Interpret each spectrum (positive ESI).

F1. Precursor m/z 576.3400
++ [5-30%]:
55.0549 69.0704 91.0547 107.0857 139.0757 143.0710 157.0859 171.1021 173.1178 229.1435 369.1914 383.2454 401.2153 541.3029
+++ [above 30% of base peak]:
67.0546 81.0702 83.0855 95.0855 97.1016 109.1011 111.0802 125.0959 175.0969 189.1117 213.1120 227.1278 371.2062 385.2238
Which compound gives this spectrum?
Precursor loses H2O + NH3 to 541.3029. Small ions: 157.0859 C8H13O3+, 139.0757 C8H11O2+, 125.0959 C8H13O+, 111.0802 C7H11O+, 109.1011 C8H13+, 107.0857 C8H11+, 97.1016 C7H13+, 95.0855 C7H11+, 91.0547 C7H7+, 83.0855 C6H11+, 81.0702 C6H9+, 69.0704 C5H9+, 67.0546 C5H7+. No confident formula. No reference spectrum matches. Elutes at 334 s.

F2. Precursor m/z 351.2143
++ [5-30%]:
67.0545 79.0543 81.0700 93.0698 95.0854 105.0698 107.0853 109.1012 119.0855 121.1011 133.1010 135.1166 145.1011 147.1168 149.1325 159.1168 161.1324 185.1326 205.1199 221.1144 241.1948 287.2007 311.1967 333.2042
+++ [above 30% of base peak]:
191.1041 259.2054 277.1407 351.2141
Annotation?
Precursor loses H2O to 333.2042. Small ions: 161.1324 C12H17+, 159.1168 C12H15+, 149.1325 C11H17+, 147.1168 C11H15+, 145.1011 C11H13+, 135.1166 C10H15+, 133.1010 C10H13+, 121.1011 C9H13+, 119.0855 C9H11+, 109.1012 C8H13+, 107.0853 C8H11+, 105.0698 C8H9+, 95.0854 C7H11+, 93.0698 C7H9+, 81.0700 C6H9+, 79.0543 C6H7+, 67.0545 C5H7+. Tentative formulas, best first: C18H32NaO5+, score 0.16. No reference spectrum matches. Elutes at 333 s.

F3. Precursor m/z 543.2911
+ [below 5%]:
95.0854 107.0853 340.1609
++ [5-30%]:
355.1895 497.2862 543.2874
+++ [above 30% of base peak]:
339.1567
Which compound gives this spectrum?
Precursor loses CH2O2 to 497.2862. Tentative formulas, best first: C29H44NaO8+, score 0.35. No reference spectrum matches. Elutes at 333 s.

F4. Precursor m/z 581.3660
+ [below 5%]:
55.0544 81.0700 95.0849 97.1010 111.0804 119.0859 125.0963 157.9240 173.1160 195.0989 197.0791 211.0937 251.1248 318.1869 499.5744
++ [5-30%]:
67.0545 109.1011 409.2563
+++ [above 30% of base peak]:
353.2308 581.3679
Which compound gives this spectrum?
Small ions: 125.0963 C8H13O+, 119.0859 C9H11+, 111.0804 C7H11O+, 109.1011 C8H13+, 97.1010 C7H13+, 95.0849 C7H11+, 81.0700 C6H9+, 67.0545 C5H7+, 55.0544 C4H7+. No confident formula. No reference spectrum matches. Elutes at 330 s.

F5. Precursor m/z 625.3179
+ [below 5%]:
107.0858 [C8H11+] 119.0860 [C9H11+] 171.1014 [C9H15O3+]
++ [5-30%]:
55.0547 [C4H7+] 83.0856 [C6H11+] 189.1119 [C9H17O4+] 438.2155
+++ [above 30% of base peak]:
97.1010 [C7H13+] 125.0960 [C8H13O+] 211.0938 [C9H16NaO4+] 227.1277 [C12H19O4+] 437.2139 [C21H34NaO8+] 625.3166 [C30H50NaO12+ (precursor)]
Identity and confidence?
Best ion formula, uncertain: C30H50NaO12+. Elutes at 336 s.

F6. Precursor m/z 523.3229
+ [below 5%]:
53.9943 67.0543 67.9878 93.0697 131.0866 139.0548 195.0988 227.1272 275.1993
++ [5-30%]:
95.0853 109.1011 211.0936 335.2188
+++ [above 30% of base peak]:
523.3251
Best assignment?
Small ions: 109.1011 C8H13+, 95.0853 C7H11+, 93.0697 C7H9+, 67.0543 C5H7+. No confident formula. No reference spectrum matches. Elutes at 325 s.

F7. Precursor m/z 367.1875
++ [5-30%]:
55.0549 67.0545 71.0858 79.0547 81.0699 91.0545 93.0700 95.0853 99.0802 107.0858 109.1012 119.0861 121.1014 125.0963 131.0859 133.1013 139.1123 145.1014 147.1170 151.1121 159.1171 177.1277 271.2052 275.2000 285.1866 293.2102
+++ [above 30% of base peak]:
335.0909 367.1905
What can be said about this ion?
Small ions: 159.1171 C12H15+, 151.1121 C10H15O+, 147.1170 C11H15+, 145.1014 C11H13+, 133.1013 C10H13+, 131.0859 C10H11+, 125.0963 C8H13O+, 121.1014 C9H13+, 109.1012 C8H13+, 107.0858 C8H11+, 99.0802 C6H11O+, 95.0853 C7H11+, 93.0700 C7H9+, 91.0545 C7H7+, 81.0699 C6H9+, 79.0547 C6H7+, 71.0858 C5H11+, 67.0545 C5H7+. No confident formula. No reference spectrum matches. Elutes at 324 s.

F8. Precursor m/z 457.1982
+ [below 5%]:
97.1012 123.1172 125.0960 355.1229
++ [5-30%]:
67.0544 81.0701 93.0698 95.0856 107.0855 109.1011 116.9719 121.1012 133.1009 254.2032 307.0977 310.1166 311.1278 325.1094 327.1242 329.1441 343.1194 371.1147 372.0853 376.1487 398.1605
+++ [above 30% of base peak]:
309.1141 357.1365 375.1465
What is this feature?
Small ions: 133.1009 C10H13+, 121.1012 C9H13+, 109.1011 C8H13+, 107.0855 C8H11+, 95.0856 C7H11+, 93.0698 C7H9+, 81.0701 C6H9+, 67.0544 C5H7+. No confident formula. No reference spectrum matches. Elutes at 335 s.

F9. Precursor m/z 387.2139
+ [below 5%]:
55.0546 [C4H7+] 67.0547 [C5H7+] 69.0702 [C5H9+] 71.0858 [C5H11+] 79.0547 [C6H7+] 81.0700 [C6H9+] 83.0857 [C6H11+] 93.0698 [C7H9+] 95.0856 [C7H11+] 97.1010 [C7H13+] 107.0490 [C7H7O+] 107.0854 [C8H11+] 121.0285 [C7H5O2+] 121.0643 [C8H9O+] 125.0957 [C8H13O+] 145.1012 [C11H13+] 151.0392 [C8H7O3+] 168.0744 173.0953 [C12H13O+] 191.0707 [C11H11O3+] 359.1244
++ [5-30%]:
137.0595 [C8H9O2+] 167.0700 [C9H11O3+] 181.0497 [C9H9O4+] 181.0857 [C10H13O3+] 201.0912 [C13H13O2+] 233.1168 [C14H17O3+]
+++ [above 30% of base peak]:
387.2142 [C21H32NaO5+ (precursor)]
What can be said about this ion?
C21H32NaO5+; most likely C21H32O5 as [M+Na]+. No structure assigned. This scan alone may not settle the call. (p = 0.87). Elutes at 320 s.
Candidates for C21H32O5 [M+Na]+, with the chance of each: 0.31 Tetrahydrocortisone, CC12CCC(O)CC1CCC1C2C(=O)CC2(C)C1CCC2(O)C(=O)CO; 0.08 Tetrahydroaldosterone, CC12CCC(O)CC1CCC1C2C2CC3(C(O)O2)C(C(=O)CO)CCC13; 0.04 Insignin A, CC(=O)C1COC(O)C2(O)C3CC=C4CC(O)CCC4(C)C3CCC12C; 0.57 something else

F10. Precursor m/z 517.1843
++ [5-30%]:
105.0698 [C8H9+] 119.0491 [C8H7O+] 131.0496 [C9H7O+] 133.0645 [C9H9O+] 137.0600 [C8H9O2+] 146.0724 [C10H10O+•] 161.0598 [C10H9O2+] 163.0750 [C10H11O2+] 199.0751 [C13H11O2+] 291.1012 [C19H15O3+] 485.1606 [C29H25O7+]
+++ [above 30% of base peak]:
145.0283 [C9H5O2+] 147.0439 [C9H7O2+] 177.0545 [C10H9O3+]
What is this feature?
Best ion formula, uncertain: C30H29O8+. (p = 0.84). Elutes at 334 s.

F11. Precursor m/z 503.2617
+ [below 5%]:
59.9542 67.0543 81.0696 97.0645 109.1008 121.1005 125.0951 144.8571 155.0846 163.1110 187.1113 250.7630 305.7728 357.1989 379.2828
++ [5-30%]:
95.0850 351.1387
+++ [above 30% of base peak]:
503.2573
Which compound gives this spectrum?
Small ions: 121.1005 C9H13+, 109.1008 C8H13+, 97.0645 C6H9O+, 95.0850 C7H11+, 81.0696 C6H9+, 67.0543 C5H7+. No confident formula. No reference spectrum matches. Elutes at 332 s.

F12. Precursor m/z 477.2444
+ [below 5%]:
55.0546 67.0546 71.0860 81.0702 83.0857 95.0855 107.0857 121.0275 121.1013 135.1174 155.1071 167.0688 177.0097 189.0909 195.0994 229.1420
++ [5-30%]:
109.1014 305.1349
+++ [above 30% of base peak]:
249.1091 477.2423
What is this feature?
Small ions: 155.1071 C9H15O2+, 121.1013 C9H13+, 109.1014 C8H13+, 107.0857 C8H11+, 95.0855 C7H11+, 83.0857 C6H11+, 81.0702 C6H9+, 71.0860 C5H11+, 67.0546 C5H7+, 55.0546 C4H7+. No confident formula. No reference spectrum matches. Elutes at 326 s.

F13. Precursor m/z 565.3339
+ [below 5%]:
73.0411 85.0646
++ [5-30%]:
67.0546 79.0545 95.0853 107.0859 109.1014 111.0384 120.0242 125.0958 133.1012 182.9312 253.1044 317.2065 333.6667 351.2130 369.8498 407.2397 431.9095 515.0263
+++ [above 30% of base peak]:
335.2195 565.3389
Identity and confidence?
Small ions: 133.1012 C10H13+, 125.0958 C8H13O+, 109.1014 C8H13+, 107.0859 C8H11+, 95.0853 C7H11+, 85.0646 C5H9O+, 79.0545 C6H7+, 67.0546 C5H7+. No confident formula. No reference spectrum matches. Elutes at 334 s.

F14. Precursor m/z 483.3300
++ [5-30%]:
55.0547 [C4H7+] 67.0545 [C5H7+] 69.0700 [C5H9+] 71.0857 [C5H11+] 79.0544 [C6H7+] 83.0857 [C6H11+] 91.0544 [C7H7+] 95.0854 [C7H11+] 99.0804 [C6H11O+] 105.0699 [C8H9+] 107.0854 [C8H11+] 109.1010 [C8H13+] 111.0805 [C7H11O+] 119.0858 [C9H11+] 121.1010 [C9H13+] 149.1322 [C11H17+] 151.1115 [C10H15O+] 153.0917 [C9H13O2+] 171.1014 [C9H15O3+] 195.1387 [C12H19O2+] 277.2152 [C18H29O2+] 293.2118 [C18H29O3+] 365.2299
+++ [above 30% of base peak]:
81.0701 [C6H9+] 93.0700 [C7H9+] 97.1011 [C7H13+] 125.0961 [C8H13O+] 189.1122 [C9H17O4+]
What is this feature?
Best ion formula, uncertain: C27H47O7+. Another ion of the same compound would help confirm this. (p = 0.62). Elutes at 330 s.

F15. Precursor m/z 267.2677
++ [5-30%]:
55.0547 [C4H7+] 57.0703 [C4H9+] 67.0545 [C5H7+] 69.0702 [C5H9+] 71.0494 [C4H7O+] 71.0858 [C5H11+] 83.0856 [C6H11+] 85.0649 [C5H9O+] 85.1012 [C6H13+] 93.0699 [C7H9+] 99.0804 [C6H11O+] 107.0853 [C8H11+] 111.1167 [C8H15+] 123.1167 [C9H15+] 137.1323 [C10H17+] 155.0856 197.0961 197.1323 207.1166 224.1196 226.1307 227.1063 267.2677 [C18H35O+ (precursor)]
+++ [above 30% of base peak]:
81.0700 [C6H9+] 95.0855 [C7H11+] 97.1011 [C7H13+] 109.1011 [C8H13+] 225.1273
What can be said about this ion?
Composition C18H35O+; not identified further. Likely class: Fatty Acyls. This scan alone may not settle the call. (p = 0.98). Elutes at 332 s.

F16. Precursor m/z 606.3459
++ [5-30%]:
55.0548 [C4H7+] 67.0546 [C5H7+] 69.0701 [C5H9+] 79.0545 [C6H7+] 81.0701 [C6H9+] 95.0856 [C7H11+] 107.0854 [C8H11+] 109.1011 [C8H13+] 111.0804 [C7H11O+] 133.1013 [C10H13+] 135.0800 [C9H11O+] 139.0751 [C8H11O2+] 153.0911 [C9H13O2+] 157.0860 [C8H13O3+] 171.1017 [C9H15O3+] 175.0965 [C8H15O4+] 231.1230 [C11H19O5+] 245.1381 [C12H21O5+] 397.2222 [C21H33O7+] 415.2322 [C21H35O8+]
+++ [above 30% of base peak]:
83.0856 [C6H11+] 97.1011 [C7H13+] 125.0960 [C8H13O+] 189.1121 [C9H17O4+] 213.1120 [C11H17O4+] 227.1279 [C12H19O4+] 383.2072 [C20H31O7+] 401.2176 [C20H33O8+]
Best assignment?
Best ion formula, uncertain: C29H52NO12+. Elutes at 325 s.

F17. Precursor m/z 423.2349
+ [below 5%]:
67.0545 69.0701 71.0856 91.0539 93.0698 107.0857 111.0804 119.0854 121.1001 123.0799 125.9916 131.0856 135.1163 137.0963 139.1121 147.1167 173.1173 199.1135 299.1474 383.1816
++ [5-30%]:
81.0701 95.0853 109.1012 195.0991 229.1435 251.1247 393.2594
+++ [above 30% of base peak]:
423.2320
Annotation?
Small ions: 173.1173 C9H17O3+, 147.1167 C11H15+, 139.1121 C9H15O+, 137.0963 C9H13O+, 135.1163 C10H15+, 131.0856 C10H11+, 123.0799 C8H11O+, 119.0854 C9H11+, 111.0804 C7H11O+, 109.1012 C8H13+, 107.0857 C8H11+, 95.0853 C7H11+, 93.0698 C7H9+, 91.0539 C7H7+, 81.0701 C6H9+, 71.0856 C5H11+, 69.0701 C5H9+, 67.0545 C5H7+. Tentative formulas, best first: C21H36NaO7+, score 0.10. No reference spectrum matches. Elutes at 321 s.

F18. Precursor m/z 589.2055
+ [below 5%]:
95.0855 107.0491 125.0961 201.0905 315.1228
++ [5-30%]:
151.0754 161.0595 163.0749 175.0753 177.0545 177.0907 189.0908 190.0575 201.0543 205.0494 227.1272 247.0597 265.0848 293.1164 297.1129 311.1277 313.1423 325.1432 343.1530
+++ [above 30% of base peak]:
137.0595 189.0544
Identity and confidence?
Tentative formulas, best first: C33H33O10+, score 0.81. The first would be C33H32O10 as [M+H]+. Assuming C33H33O10+: fragment formulas: 343.1530 C20H23O5+, 325.1432 C20H21O4+, 315.1228 C18H19O5+, 313.1423 C19H21O4+, 311.1277 C19H19O4+, 297.1129 C18H17O4+, 293.1164 C19H17O3+, 265.0848 C17H13O3+, 247.0597 C13H11O5+, 227.1272 C12H19O4+, 205.0494 C11H9O4+, 201.0905 C13H13O2+, 201.0543 C12H9O3+, 189.0908 C12H13O2+, 189.0544 C11H9O3+, 177.0907 C11H13O2+, 177.0545 C10H9O3+, 175.0753 C11H11O2+, 163.0749 C10H11O2+, 161.0595 C10H9O2+, 151.0754 C9H11O2+, 137.0595 C8H9O2+, 125.0961 C8H13O+, 107.0491 C7H7O+, 95.0855 C7H11+. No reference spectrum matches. Elutes at 336 s.

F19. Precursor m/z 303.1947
++ [5-30%]:
81.0699 [C6H9+] 93.0699 [C7H9+] 95.0855 [C7H11+] 105.0698 [C8H9+] 107.0854 [C8H11+] 110.1044 119.0853 [C9H11+] 121.1010 [C9H13+] 123.1166 [C9H15+] 124.1202 133.1009 [C10H13+] 134.1041 135.1166 [C10H15+] 137.0958 [C9H13O+] 145.1010 [C11H13+] 147.1168 [C11H15+] 149.0958 [C10H13O+] 159.1169 [C12H15+] 165.0909 [C10H13O2+] 173.1323 [C13H17+] 193.1219 [C12H17O2+] 200.1504 275.2003 [C18H27O2+] 285.1841 [C19H25O2+]
+++ [above 30% of base peak]:
109.1011 [C8H13+] 256.2137 257.1895 [C18H25O+] 303.1939 [C19H27O3+ (precursor)]
What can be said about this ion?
Composition C19H27O3+; not identified further. Likely class: Prenol lipids. (p = 1.00). Elutes at 330 s.

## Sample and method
MS platform: Q Exactive
Preparation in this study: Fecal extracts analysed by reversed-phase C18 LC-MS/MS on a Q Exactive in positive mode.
Run type: medium control
Data set: ONR Primary - Rat - fecal
Keywords: ONR, Stool, metabolomics, sleep, GNPS
MassIVE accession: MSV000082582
